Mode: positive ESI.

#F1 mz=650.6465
60.0447|6.1 [C2H6NO+]; 81.0701|1.6; 266.2847|14.8 [C18H36N+]; 284.2949|29.2 [C18H38NO+]; 302.3058|6.8 [C18H40NO2+]; 366.3743|1.6; 614.6189|4.4; 632.6344|100.0 [C42H82NO2+]; 633.6383|2.0; 650.6436|4.9 [precursor]
Call: Tentatively the lipid Cer 42:1;O2 (C42H83NO3, [M+H]+). Estimated probability 0.66.

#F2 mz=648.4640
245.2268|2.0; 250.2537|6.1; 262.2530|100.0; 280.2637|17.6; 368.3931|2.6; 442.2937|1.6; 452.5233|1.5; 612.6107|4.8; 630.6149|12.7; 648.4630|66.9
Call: Composition C42H64O3P+; not identified further. The selected precursor is its M+1 isotope peak.

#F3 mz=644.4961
89.0595|65.3 [C4H9O2+]; 133.0860|100.0 [C6H13O3+]; 177.1123|20.4 [C8H17O4+]; 264.2687|79.0 [C18H34N+]; 278.2843|51.9 [C19H36N+]; 282.2794|14.9 [C18H36NO+]; 459.2781|14.6; 465.0527|10.8; 584.1002|10.8; 600.5188|13.0
Call: Ion formula probably C32H70NO11+. Estimated probability 0.82.

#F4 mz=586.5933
236.2375|58.3 [C16H30N+]; 246.0644|5.9; 264.2687|100.0 [C18H34N+]; 414.8842|6.6; 426.9840|7.9
Call: Ion formula probably C40H76NO+. Estimated probability 0.86.

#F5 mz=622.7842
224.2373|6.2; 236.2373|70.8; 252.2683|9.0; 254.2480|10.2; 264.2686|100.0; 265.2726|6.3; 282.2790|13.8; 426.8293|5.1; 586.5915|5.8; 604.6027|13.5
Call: Reads as inorganic or metal-containing ion. A better scan would help confirm this. Estimated probability 0.78.

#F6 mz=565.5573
57.0338|39.9 [C3H5O+]; 57.0703|59.7 [C4H9+]; 71.0857|100.0 [C5H11+]; 85.1013|75.4 [C6H13+]; 90.9124|6.1; 97.1013|6.2 [C7H13+]; 541.6122|7.5; 565.5558|47.1 [precursor]
Call: Ion formula probably C37H73O3+. This ion alone may not settle the call. Estimated probability 0.52.

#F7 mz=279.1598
57.0702|4.0 [C4H9+]; 149.0235|100.0 [C8H5O3+]; 167.0341|2.4; 180.9043|3.3; 205.0860|1.6
Call: C16H23O4+; most likely C16H22O4 as [M+H]+. No structure assigned. Likely class: Benzene and substituted derivatives. Estimated probability 0.77.
Chance of each structure for C16H22O4 [M+H]+: 47% Dibutyl phthalate, CCCCOC(=O)c1ccccc1C(=O)OCCCC | 11% Octyl hydrogen phthalate, CCCCCCCCOC(=O)c1ccccc1C(=O)O | 6% Diisobutyl phthalate, CC(C)COC(=O)c1ccccc1C(=O)OCC(C)C | 4% Butyl isobutyl phthalate, CCCCOC(=O)c1ccccc1C(=O)OCC(C)C | 32% not listed

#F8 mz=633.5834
57.0701|23.8 [C4H9+]; 71.0857|20.9 [C5H11+]; 95.0857|26.6 [C7H11+]; 263.2553|22.1; 264.2656|23.2; 278.0268|21.9; 299.2734|36.5 [C22H35+]; 317.2841|78.3 [C22H37O+]; 391.3197|100.0 [C25H43O3+]; 393.3372|54.7 [C25H45O3+]
Call: Ion formula probably C41H77O4+. Estimated probability 0.50.

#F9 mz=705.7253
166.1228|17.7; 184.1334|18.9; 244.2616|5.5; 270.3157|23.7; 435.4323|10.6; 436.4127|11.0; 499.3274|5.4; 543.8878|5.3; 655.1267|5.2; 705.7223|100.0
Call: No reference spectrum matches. Ranked ion formulas (unconfirmed): C46H93N2O2+ (47% of fragment height). Small ions: 166.1228 C10H16NO+.

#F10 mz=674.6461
55.9838|5.1; 120.9466|5.3; 290.2841|100.0 [C20H36N+]; 486.0474|7.4
Call: Likely the lipid Cer 44:3;O2 (C44H83NO3, [M+H]+). Estimated probability 0.81.

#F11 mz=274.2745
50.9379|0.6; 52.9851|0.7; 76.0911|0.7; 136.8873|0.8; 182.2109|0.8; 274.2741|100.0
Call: Ion formula probably C16H36NO2+.

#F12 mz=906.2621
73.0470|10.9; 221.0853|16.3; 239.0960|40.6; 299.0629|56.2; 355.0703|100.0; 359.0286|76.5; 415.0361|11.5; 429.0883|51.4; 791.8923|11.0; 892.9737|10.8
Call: Reads as siloxane background ion. Estimated probability 0.95.

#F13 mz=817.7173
86.0964|2.0; 91.3674|1.4; 184.0735|100.0 [C5H15NO4P+]
Call: C47H98N2O6P+; most likely C47H97N2O6P as [M+H]+. No structure assigned. Likely class: Sphingolipids. Estimated probability 0.89.

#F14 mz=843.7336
87.3214|2.0; 91.3744|13.4; 110.3596|2.2; 184.0734|100.0 [C5H15NO4P+]; 259.0977|2.2; 298.3228|2.2
Call: Likely the lipid SM 44:1;O2 (C49H99N2O6P, [M+H]+). Estimated probability 0.88.

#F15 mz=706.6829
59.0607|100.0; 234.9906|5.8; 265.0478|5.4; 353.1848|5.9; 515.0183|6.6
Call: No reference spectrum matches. Ranked ion formulas (unconfirmed): C44H88N3O3+ (75% of fragment height). Small ions: 59.0607 C2H7N2+.

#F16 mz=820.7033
183.1699|14.6; 264.2687|89.0 [C18H34N+]; 292.3005|100.0 [C20H38N+]; 710.3323|23.3
Call: Likely the lipid HexCer 44:2;O2 (C50H95NO8, [M+H-H2O]+). Estimated probability 0.81.

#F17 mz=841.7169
73.0096|1.1; 74.5097|1.0; 86.3984|1.0; 184.0735|100.0 [C5H15NO4P+]; 353.1353|1.2
Call: Tentatively the lipid SM 44:2;O2 (C49H97N2O6P, [M+H]+). Estimated probability 0.58.

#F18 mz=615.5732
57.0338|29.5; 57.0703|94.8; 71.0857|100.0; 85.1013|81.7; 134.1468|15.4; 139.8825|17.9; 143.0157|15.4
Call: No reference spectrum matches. Ranked ion formulas (unconfirmed): C41H75O3+ (74% of fragment height). Top candidate: [M+H]+ of C41H74O3. Assuming C41H75O3+: fragment formulas: 85.1013 C6H13+, 71.0857 C5H11+, 57.0703 C4H9+, 57.0338 C3H5O+.

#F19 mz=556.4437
53.0047|5.7; 89.0597|93.8 [C4H9O2+]; 133.0860|100.0 [C6H13O3+]; 177.1124|38.3 [C8H17O4+]; 295.7300|6.7; 371.2269|58.0 [C16H35O9+]
Call: Likely Octaethylene glycol monododecyl ether, CCCCCCCCCCCCOCCOCCOCCOCCOCCOCCOCCOCCO or a close isomer (C28H58O9, [M+NH4]+). Likely class: Organooxygen compounds. Estimated probability 0.75.
Chance of each structure for C28H58O9 [M+NH4]+: 75% Octaethylene glycol monododecyl ether, CCCCCCCCCCCCOCCOCCOCCOCCOCCOCCOCCOCCO | 25% not listed

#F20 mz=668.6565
60.0448|36.4 [C2H6NO+]; 264.2678|18.9 [C18H34N+]; 265.2540|4.5 [C18H33O+]; 282.2798|35.0 [C18H36NO+]; 300.2896|32.0 [C18H38NO2+]; 318.2997|14.5 [C18H40NO3+]; 368.3881|10.0 [C24H50NO+]; 632.6333|11.6 [C42H82NO2+]; 650.6447|100.0 [C42H84NO3+]; 668.6498|11.2 [precursor]
Call: Tentatively the lipid Cer 42:0;O3 (C42H85NO4, [M+H]+). Estimated probability 0.70.

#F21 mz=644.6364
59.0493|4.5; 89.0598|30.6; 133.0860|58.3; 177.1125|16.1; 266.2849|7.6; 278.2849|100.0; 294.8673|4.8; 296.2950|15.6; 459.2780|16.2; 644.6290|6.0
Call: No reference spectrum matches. Formula: undetermined. Small ions: 133.0860 C6H13O3+, 89.0598 C4H9O2+. Often a marker: 133.0860 (polyethylene glycol unit), 89.0598 (polyethylene glycol unit); isomers are possible.

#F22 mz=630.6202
115.0214|3.2; 143.0163|18.5; 161.0279|2.2; 233.2269|2.2; 250.2525|6.4 [C17H32N+]; 262.2530|100.0 [C18H32N+]; 280.2637|14.0 [C18H34NO+]; 368.3875|5.0 [C24H50NO+]; 612.6027|5.7; 630.6191|10.2 [precursor]
Call: Tentatively the lipid Cer 42:2;O2 (C42H81NO3, [M+H-H2O]+). Estimated probability 0.66.

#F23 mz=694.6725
60.0446|49.5 [C2H6NO+]; 247.1185|16.0; 264.2707|19.0; 282.2799|14.7 [C18H36NO+]; 292.2991|13.1 [C20H38N+]; 300.2910|19.1 [C18H38NO2+]; 347.0689|13.3; 392.9512|12.5; 406.4910|12.8; 676.6589|100.0 [C44H86NO3+]
Call: C44H88NO4+; most likely C44H87NO4 as [M+H]+. No structure assigned. Likely class: Sphingolipids. Estimated probability 0.85.

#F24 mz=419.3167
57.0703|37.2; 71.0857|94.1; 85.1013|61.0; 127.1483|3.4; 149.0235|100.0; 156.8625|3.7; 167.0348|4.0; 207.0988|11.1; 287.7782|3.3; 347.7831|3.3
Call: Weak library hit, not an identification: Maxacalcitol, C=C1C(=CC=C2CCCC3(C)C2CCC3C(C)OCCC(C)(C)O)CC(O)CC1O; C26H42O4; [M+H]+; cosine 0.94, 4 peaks. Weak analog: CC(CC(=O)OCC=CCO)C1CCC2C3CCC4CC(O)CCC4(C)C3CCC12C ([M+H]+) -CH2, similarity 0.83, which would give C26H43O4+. Ranked ion formulas (unconfirmed): C26H43O4+ (69% of fragment height). Top candidate: [M+H]+ of C26H42O4. Assuming C26H43O4+: main product ions: 167.0348 C8H7O4+, 149.0235 C8H5O3+, 85.1013 C6H13+, 71.0857 C5H11+, 57.0703 C4H9+.

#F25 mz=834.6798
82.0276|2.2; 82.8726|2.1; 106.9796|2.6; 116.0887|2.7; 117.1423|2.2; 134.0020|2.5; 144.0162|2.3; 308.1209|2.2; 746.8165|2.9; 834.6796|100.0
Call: Composition C48H93NNaO8+; not identified further. This ion alone may not settle the call.

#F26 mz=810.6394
59.0492|10.4 [C3H7O+]; 81.0698|12.8 [C6H9+]; 131.1351|8.1; 140.1724|8.9; 205.1942|10.3; 231.1109|9.3; 363.2885|100.0 [C23H39O3+]; 371.2944|8.8 [C25H39O2+]; 448.3532|55.3 [C28H48O4+•]; 775.4392|9.7
Call: Ion formula probably C47H89NO7P+. Likely class: Glycerophospholipids. Estimated probability 0.89.

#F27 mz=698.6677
60.0448|22.3 [C2H6NO+]; 183.8708|10.4; 296.2958|10.6 [C19H38NO+]; 301.3717|10.8; 337.8568|11.2; 349.2686|10.9; 404.8469|56.2; 662.6406|17.2; 680.6555|100.0 [C43H86NO4+]
Call: Likely the lipid Cer 43:0;O4 (C43H87NO5, [M+H]+). Estimated probability 0.84.

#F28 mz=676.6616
60.0448|100.0 [C2H6NO+]; 95.9072|14.6; 207.7902|12.2; 237.9756|13.3; 280.2628|29.5 [C18H34NO+]; 391.4034|16.8; 560.0390|16.0; 658.6497|81.9 [C44H84NO2+]
Call: C44H86NO3+; most likely C44H85NO3 as [M+H]+. No structure assigned. Estimated probability 0.80.

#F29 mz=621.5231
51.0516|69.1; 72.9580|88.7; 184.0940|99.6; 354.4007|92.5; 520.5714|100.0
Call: Composition C37H74KO4+; not identified further. This ion alone may not settle the call. Some main peaks are unassigned, so the spectrum may be mixed.

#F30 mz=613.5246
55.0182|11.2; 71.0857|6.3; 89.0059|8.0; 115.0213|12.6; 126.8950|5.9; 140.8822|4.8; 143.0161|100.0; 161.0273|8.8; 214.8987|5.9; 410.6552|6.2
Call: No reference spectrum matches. Formula: undetermined. Small ions: 71.0857 C5H11+, 55.0182 C3H3O+.

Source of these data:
Source: Homo sapiens
Acquired on: Thermo Q Exactive Orbitrap
This injection: material: LNCaP AI cells; strain: LNCaP AI; method: positive polarity, reversed-phase C18; extract: butanol-methanol (1:1); chromatography: Reversed phase; Acquity CSH C18 (100 x 2.1mm, 1.7um)
Data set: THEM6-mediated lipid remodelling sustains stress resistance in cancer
